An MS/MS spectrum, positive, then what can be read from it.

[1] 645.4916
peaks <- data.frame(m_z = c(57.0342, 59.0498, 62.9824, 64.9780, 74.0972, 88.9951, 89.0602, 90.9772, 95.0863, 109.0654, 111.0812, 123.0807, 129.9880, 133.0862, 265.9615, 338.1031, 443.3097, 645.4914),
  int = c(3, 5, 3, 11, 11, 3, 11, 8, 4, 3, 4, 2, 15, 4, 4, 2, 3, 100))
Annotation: [M+Na]+ of C34H70O9; a weak lead is CCCCCCCCCCCCCCCCCCOCCOCCOCCOCCOCCOCCOCCOCCO or something close to it. Likely class: Organooxygen compounds. Another ion of the same compound would help confirm this. RT = 715 s.
Assigned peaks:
- m/z 57.0342 C3H5O+
- m/z 59.0498 C3H7O+
- m/z 95.0863 C7H11+
- m/z 109.0654 C7H9O+
- m/z 111.0812 C7H11O+
- m/z 123.0807 C8H11O+
- m/z 645.4914 precursor

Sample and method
MS platform: Q Exactive HF
Preparation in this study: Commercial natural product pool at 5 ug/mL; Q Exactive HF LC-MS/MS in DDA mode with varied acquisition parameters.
Run details: material: commercial natural products pool; dose: 5 ug/mL; method: DDA, isolation window setting 3
Data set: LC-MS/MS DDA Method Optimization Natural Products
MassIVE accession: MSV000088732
